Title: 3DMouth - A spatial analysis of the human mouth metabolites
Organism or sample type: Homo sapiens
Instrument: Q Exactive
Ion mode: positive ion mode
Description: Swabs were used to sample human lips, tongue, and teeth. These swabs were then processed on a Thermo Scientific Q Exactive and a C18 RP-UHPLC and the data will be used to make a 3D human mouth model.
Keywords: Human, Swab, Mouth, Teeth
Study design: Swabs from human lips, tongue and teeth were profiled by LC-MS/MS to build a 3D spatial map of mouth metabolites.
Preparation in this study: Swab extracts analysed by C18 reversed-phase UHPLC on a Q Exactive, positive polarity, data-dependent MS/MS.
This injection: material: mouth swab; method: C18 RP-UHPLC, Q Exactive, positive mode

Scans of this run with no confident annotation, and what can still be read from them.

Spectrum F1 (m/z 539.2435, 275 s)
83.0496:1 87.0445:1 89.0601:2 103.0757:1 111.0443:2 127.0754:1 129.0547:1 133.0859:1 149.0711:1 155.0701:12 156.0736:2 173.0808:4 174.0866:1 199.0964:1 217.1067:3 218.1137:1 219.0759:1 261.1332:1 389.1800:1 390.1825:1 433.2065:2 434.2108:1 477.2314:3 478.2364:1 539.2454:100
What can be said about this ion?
Small ions: 103.0757 C5H11O2+, 89.0601 C4H9O2+, 83.0496 C5H7O+. Often a marker: 89.0601 (polyethylene glycol unit); isomers are possible. Candidate ion formulas, none certain: C22H39N2O13+ (92% of fragment height).

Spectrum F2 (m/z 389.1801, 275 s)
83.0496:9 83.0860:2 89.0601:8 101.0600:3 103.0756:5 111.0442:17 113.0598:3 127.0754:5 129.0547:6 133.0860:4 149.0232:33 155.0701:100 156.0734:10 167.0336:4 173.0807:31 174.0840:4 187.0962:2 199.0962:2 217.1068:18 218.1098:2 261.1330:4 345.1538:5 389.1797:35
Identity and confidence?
Tentatively 1,4,7,14,17-pentaoxacyclotricosane-8,13,18,23-tetrone, O=C1CCCCC(=O)OCCOC(=O)CCCCC(=O)OCCOCCO1 (C18H28O9, [M+H]+). (p = 0.65).
Structure candidates for C18H28O9 [M+H]+, most likely first: 1,4,7,14,17-pentaoxacyclotricosane-8,13,18,23-tetrone, O=C1CCCCC(=O)OCCOC(=O)CCCCC(=O)OCCOCCO1 65% | other 35%
Fragment ions: 389.1797 = C18H29O9+ (precursor) | 345.1538 = C16H25O8+ (C2H4O lost) | 217.1068 = C10H17O5+ (C8H12O4 lost) | 149.0232 = C8H5O3+ | 129.0547 = C6H9O3+ | 127.0754 = C7H11O2+ | 111.0442 = C6H7O2+ | 103.0756 = C5H11O2+ | 89.0601 = C4H9O2+ | 83.0496 = C5H7O+

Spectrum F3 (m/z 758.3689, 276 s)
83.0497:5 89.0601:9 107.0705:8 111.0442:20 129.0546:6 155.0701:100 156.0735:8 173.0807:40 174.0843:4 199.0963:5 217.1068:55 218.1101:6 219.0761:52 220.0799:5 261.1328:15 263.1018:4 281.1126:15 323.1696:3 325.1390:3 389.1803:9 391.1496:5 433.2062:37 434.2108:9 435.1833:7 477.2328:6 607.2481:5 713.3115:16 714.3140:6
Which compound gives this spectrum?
Losses from the precursor: C2H7N to 713.3115. Small ions: 107.0705 C4H11O3+, 89.0601 C4H9O2+, 83.0497 C5H7O+. Candidate ion formulas, none certain: C35H56N3O15+ (94% of fragment height).
